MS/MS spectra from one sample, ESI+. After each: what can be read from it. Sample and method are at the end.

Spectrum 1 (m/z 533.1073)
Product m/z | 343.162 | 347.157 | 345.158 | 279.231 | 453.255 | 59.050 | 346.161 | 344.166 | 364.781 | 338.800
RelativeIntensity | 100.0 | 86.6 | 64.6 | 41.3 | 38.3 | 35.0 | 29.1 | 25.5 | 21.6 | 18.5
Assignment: Formula: undetermined. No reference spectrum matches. tR 29.9 min.

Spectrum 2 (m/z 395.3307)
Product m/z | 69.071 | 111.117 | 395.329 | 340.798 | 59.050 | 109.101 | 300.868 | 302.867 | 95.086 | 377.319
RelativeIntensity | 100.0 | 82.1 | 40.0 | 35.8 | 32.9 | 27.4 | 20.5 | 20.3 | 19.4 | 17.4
ion | C5H9+ | C8H15+ | C28H43O+ precursor | - | C3H7O+ | C8H13+ | - | - | C7H11+ | -
Assignment: Best ion formula, uncertain: C28H43O+. (p = 0.81). tR 30.7 min.

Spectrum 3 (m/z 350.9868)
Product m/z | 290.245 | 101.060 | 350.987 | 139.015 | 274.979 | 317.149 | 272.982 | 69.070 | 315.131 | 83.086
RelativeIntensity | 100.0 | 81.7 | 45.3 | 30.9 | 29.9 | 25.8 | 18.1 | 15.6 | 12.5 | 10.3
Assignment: Small ions: 101.060 C5H9O2+, 83.086 C6H11+, 69.070 C5H9+. Formula: undetermined. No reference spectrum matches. tR 31.9 min.

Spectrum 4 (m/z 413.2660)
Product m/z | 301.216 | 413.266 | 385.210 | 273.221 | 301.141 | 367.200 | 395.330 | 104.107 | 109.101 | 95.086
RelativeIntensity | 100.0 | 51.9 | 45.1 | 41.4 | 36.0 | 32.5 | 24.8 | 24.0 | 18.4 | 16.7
ion | C20H29O2+ | C24H38NaO4+ precursor | - | C17H30NaO+ | C16H22NaO4+ | - | - | - | C8H13+ | C7H11+
Assignment: Best ion formula, uncertain: C24H38NaO4+. (p = 0.64). tR 28.8 min.

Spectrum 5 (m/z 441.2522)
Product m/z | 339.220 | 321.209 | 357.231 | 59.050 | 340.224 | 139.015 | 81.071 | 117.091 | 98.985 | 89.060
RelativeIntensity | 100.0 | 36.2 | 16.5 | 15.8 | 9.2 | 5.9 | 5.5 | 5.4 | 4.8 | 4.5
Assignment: Small ions: 117.091 C6H13O2+, 81.071 C6H9+, 59.050 C3H7O+. Formula: undetermined. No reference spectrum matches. tR 30.0 min.

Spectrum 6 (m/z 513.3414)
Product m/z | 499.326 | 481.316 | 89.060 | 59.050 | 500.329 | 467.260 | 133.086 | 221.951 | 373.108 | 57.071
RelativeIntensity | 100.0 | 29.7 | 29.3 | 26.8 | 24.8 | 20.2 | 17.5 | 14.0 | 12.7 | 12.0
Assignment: Best ion formula, uncertain: C28H49O8+. This spectrum alone may not be enough to confirm it. tR 31.3 min.

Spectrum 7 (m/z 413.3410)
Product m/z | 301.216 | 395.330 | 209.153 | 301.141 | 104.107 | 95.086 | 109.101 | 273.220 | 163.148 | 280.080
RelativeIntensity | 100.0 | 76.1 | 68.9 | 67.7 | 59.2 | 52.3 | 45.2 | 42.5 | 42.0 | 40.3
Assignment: Small ions: 163.148 C12H19+, 109.101 C8H13+, 104.107 C5H14NO+, 95.086 C7H11+. Commonly read as 104.107 (choline), though other structures fit. Formula: undetermined. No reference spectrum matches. tR 28.7 min.

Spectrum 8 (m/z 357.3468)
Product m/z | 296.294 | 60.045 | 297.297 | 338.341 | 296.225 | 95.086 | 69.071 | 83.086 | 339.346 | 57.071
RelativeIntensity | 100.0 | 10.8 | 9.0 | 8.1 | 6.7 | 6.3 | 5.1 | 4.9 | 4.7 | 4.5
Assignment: Small ions: 95.086 C7H11+, 69.071 C5H9+, 60.045 C2H6NO+. Formula: undetermined. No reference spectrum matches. tR 29.9 min.

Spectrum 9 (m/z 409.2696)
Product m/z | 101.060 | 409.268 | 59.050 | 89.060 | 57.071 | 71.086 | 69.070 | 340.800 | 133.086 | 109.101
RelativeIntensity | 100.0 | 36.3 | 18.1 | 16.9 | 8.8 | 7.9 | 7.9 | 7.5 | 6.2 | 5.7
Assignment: Small ions: 109.101 C8H13+, 101.060 C5H9O2+, 89.060 C4H9O2+, 71.086 C5H11+, 69.070 C5H9+, 57.071 C4H9+. Commonly read as 89.060 (polyethylene glycol unit), though other structures fit. Formula: undetermined. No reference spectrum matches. tR 31.3 min.

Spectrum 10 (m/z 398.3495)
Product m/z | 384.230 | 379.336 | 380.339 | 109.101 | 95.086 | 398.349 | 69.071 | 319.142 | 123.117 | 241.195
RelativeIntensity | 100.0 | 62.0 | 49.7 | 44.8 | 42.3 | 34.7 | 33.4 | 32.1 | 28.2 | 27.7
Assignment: Best ion formula, uncertain: C28H45O+. What was isolated is the M+1 isotope of that ion. (p = 0.79). tR 32.3 min.

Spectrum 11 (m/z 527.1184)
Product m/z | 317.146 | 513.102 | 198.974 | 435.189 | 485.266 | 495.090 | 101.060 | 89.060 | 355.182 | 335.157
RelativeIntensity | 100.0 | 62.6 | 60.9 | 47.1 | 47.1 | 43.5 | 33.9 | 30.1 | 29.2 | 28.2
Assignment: Small ions: 101.060 C5H9O2+, 89.060 C4H9O2+. Commonly read as 89.060 (polyethylene glycol unit), though other structures fit. Formula: undetermined. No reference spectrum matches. tR 32.4 min.

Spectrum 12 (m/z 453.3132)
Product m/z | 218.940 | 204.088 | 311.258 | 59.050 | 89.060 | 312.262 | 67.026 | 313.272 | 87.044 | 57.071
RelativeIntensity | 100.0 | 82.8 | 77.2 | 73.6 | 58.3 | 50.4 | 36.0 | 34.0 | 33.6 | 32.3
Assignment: Small ions: 89.060 C4H9O2+, 87.044 C4H7O2+, 59.050 C3H7O+, 57.071 C4H9+. Commonly read as 89.060 (polyethylene glycol unit), though other structures fit. Formula: undetermined. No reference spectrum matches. tR 32.2 min.

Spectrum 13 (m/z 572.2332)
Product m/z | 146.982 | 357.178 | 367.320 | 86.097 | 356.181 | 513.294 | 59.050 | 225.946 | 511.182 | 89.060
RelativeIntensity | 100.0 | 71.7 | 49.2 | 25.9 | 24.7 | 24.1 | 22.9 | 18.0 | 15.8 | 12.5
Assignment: Best ion formula, uncertain: C26H38NO13+. This spectrum alone may not be enough to confirm it. tR 31.9 min.

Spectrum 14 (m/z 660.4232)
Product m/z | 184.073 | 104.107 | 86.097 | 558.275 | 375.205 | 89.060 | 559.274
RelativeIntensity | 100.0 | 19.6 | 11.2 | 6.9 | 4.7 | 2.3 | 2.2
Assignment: Small ions: 104.107 C5H14NO+, 86.097 C5H12N+. Commonly read as 104.107 (choline), though other structures fit. Formula: undetermined. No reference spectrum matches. tR 30.7 min.

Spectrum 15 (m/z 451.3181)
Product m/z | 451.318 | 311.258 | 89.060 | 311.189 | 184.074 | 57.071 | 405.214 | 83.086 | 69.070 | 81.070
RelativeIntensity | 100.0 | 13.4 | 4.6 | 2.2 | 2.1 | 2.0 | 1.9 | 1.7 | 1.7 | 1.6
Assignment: Small ions: 89.060 C4H9O2+, 83.086 C6H11+, 81.070 C6H9+, 69.070 C5H9+, 57.071 C4H9+. Commonly read as 89.060 (polyethylene glycol unit), though other structures fit. Formula candidates: C25H43N2O5+ (score 0.10, explains 85%). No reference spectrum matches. tR 31.2 min.

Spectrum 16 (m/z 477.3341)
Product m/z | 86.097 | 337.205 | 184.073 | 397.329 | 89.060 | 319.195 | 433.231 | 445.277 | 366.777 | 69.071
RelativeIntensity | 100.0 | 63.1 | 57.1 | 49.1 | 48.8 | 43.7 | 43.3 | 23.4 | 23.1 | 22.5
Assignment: Small ions: 89.060 C4H9O2+, 86.097 C5H12N+, 69.071 C5H9+. Commonly read as 89.060 (polyethylene glycol unit), though other structures fit. Formula: undetermined. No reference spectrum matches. tR 31.0 min.

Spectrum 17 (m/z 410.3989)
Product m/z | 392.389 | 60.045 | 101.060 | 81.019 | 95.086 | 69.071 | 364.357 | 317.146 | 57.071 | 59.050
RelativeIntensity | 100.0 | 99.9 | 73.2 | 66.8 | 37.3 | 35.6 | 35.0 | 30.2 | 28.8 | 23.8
ion | C26H50NO+ loss of H2O | C2H6NO+ | C5H9O2+ | - | C7H11+ | C5H9+ | - | - | C4H9+ | C3H7O+
Assignment: Best ion formula, uncertain: C26H52NO2+. (p = 0.83). tR 32.3 min.

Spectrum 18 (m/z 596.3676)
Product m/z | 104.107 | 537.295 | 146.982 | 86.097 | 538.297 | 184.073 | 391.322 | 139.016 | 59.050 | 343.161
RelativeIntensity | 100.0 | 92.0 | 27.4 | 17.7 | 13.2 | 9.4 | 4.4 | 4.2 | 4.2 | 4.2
ion | C5H14NO+ | - | C2H5NaO4P+ | C5H12N+ | - | - | C25H43O3+ | - | C3H7O+ | -
Assignment: Tentatively the lipid LPC 22:3 (C30H56NO7P, [M+Na]+). (p = 0.66). tR 30.6 min.

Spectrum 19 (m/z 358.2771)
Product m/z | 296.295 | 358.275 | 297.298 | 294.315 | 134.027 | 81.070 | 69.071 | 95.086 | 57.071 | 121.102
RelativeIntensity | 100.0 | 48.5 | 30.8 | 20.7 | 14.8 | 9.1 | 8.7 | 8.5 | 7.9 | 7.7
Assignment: Small ions: 121.102 C9H13+, 95.086 C7H11+, 81.070 C6H9+, 69.071 C5H9+, 57.071 C4H9+. Formula: undetermined. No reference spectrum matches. tR 31.2 min.

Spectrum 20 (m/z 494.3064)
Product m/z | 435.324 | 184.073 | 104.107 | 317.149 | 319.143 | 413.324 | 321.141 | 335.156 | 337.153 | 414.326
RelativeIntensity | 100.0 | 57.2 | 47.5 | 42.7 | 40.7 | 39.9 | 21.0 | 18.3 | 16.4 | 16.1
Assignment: Small ions: 104.107 C5H14NO+. Commonly read as 104.107 (choline), though other structures fit. Formula: undetermined. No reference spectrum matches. tR 28.2 min.

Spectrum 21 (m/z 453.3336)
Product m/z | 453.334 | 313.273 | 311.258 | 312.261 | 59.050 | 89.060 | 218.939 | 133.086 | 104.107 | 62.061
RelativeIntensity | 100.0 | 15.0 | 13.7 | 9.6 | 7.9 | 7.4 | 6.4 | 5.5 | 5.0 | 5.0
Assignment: Small ions: 133.086 C6H13O3+, 104.107 C5H14NO+, 89.060 C4H9O2+, 62.061 C2H8NO+. Commonly read as 133.086 (polyethylene glycol unit), 104.107 (choline), 89.060 (polyethylene glycol unit), though other structures fit. Formula: undetermined. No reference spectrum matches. tR 28.7 min.

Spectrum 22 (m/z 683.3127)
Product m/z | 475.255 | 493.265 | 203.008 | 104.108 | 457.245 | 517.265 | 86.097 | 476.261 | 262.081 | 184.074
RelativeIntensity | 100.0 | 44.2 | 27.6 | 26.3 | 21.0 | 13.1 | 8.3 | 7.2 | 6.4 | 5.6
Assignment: Small ions: 104.108 C5H14NO+, 86.097 C5H12N+. Commonly read as 104.108 (choline), though other structures fit. Formula: undetermined. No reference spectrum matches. tR 28.9 min.

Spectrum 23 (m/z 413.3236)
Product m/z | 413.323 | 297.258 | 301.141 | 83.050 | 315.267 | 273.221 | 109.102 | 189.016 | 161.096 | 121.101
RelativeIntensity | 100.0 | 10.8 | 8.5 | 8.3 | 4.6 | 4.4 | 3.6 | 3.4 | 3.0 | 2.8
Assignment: Small ions: 121.101 C9H13+, 109.102 C8H13+, 83.050 C5H7O+. Formula: undetermined. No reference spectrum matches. tR 31.1 min.

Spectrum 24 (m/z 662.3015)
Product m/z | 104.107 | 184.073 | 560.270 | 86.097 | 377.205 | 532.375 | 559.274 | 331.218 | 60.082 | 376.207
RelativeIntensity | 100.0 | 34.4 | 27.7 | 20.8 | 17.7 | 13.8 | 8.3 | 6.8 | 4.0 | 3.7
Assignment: Small ions: 104.107 C5H14NO+, 86.097 C5H12N+. Commonly read as 104.107 (choline), though other structures fit. Formula: undetermined. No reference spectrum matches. tR 32.3 min.

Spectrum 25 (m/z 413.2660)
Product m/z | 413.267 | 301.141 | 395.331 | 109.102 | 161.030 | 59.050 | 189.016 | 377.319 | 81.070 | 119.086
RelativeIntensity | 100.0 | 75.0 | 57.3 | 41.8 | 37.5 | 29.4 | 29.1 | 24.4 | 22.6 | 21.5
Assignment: Small ions: 119.086 C9H11+, 109.102 C8H13+, 81.070 C6H9+. Formula: undetermined. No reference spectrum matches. tR 31.9 min.

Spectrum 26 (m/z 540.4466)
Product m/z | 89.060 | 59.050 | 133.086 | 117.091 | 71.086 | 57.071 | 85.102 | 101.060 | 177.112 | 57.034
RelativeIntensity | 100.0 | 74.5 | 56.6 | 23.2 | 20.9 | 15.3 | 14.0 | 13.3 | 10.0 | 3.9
ion | - | C3H7O+ | - | C6H13O2+ | C5H11+ | C4H9+ | C6H13+ | C5H9O2+ | - | -
Assignment: [M+NH4]+ of C28H58O8; a weak lead is CCCCCCCCCCCCCCOCCOCCOCCOCCOCCOCCOCCO or something close to it. (p = 0.52). tR 30.0 min.
Ranked candidates for C28H58O8 [M+NH4]+: CCCCCCCCCCCCCCOCCOCCOCCOCCOCCOCCOCCO: 0.29; CCCCCCCCCCCCOCC(C)OCC(C)OCCOCCOCCOCCOCCO: 0.17; CCCCCCCCCCCCCOCC(C)OCCOCCOCCOCCOCCOCCO: 0.10; not listed: 0.44

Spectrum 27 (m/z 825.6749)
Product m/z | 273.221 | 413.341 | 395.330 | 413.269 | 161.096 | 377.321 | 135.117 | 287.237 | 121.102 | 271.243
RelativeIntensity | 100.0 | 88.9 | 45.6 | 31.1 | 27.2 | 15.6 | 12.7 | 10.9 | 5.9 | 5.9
ion | C19H29O+ | - | - | C26H37O4+ | C11H13O+ | C28H41+ | C10H15+ | C20H31O+ | C9H13+ | C20H31+
Assignment: Best ion formula, uncertain: C56H89O4+. (p = 0.57). tR 31.3 min.

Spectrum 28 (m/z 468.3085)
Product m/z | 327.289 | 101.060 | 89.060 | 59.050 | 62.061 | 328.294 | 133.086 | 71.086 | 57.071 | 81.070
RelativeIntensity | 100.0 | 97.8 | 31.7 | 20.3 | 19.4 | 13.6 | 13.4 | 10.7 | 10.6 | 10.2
ion | - | C5H9O2+ | C4H9O2+ | C3H7O+ | C2H8NO+ | - | C6H13O3+ | C5H11+ | C4H9+ | C6H9+
Assignment: The ion is C22H47NO7P+. (p = 0.99). tR 29.6 min.

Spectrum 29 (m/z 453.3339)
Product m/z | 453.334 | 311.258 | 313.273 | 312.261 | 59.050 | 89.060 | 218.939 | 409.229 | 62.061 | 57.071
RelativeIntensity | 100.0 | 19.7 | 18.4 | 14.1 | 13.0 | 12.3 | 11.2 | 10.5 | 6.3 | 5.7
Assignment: Small ions: 89.060 C4H9O2+, 59.050 C3H7O+, 57.071 C4H9+. Commonly read as 89.060 (polyethylene glycol unit), though other structures fit. Formula: undetermined. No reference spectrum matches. tR 29.5 min.

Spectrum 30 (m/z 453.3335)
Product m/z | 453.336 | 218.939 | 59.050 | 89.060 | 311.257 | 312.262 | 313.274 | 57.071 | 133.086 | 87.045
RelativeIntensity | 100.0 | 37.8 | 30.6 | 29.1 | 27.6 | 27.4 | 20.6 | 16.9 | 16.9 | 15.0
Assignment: Small ions: 133.086 C6H13O3+, 89.060 C4H9O2+, 87.045 C4H7O2+, 57.071 C4H9+. Commonly read as 133.086 (polyethylene glycol unit), 89.060 (polyethylene glycol unit), though other structures fit. Formula: undetermined. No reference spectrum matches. tR 30.8 min.

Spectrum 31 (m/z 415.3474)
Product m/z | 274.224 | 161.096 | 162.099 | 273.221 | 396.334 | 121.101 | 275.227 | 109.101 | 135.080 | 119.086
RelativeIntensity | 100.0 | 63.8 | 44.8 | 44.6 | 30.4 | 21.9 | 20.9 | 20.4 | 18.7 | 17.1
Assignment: Best ion formula, uncertain: C28H45O2+. What was isolated is the M+2 isotope of that ion. (p = 0.67). tR 31.3 min.

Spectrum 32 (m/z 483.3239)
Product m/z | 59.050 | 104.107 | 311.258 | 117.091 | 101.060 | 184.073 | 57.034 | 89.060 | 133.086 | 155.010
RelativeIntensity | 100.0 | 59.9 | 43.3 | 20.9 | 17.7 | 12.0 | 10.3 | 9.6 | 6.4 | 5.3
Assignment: Small ions: 133.086 C6H13O3+, 117.091 C6H13O2+, 104.107 C5H14NO+, 101.060 C5H9O2+, 89.060 C4H9O2+, 59.050 C3H7O+. Commonly read as 104.107 (choline), though other structures fit. Formula: undetermined. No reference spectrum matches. tR 29.8 min.

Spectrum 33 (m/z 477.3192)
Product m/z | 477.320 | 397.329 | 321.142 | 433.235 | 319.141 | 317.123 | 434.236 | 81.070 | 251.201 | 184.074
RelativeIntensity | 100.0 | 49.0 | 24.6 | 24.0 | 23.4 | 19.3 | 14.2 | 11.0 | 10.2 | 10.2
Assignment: Small ions: 81.070 C6H9+. Formula: undetermined. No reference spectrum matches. tR 28.3 min.

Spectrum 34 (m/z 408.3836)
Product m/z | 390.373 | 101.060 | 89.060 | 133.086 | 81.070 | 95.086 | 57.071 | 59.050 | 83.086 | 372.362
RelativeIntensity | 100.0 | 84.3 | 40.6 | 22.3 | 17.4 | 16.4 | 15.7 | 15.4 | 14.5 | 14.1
ion | C26H48NO+ loss of H2O | C5H9O2+ | - | - | C6H9+ | C7H11+ | C4H9+ | C3H7O+ | C6H11+ | C26H46N+ loss of 2 H2O
Assignment: Best ion formula, uncertain: C26H50NO2+. (p = 0.78). tR 30.7 min.

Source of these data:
Sample origin: Bathymodiolus azoricus
Instrument: Q Exactive
Preparation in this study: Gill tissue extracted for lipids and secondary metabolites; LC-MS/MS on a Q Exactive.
Material: gill tissue
Title: Bathymodiolus comp
MassIVE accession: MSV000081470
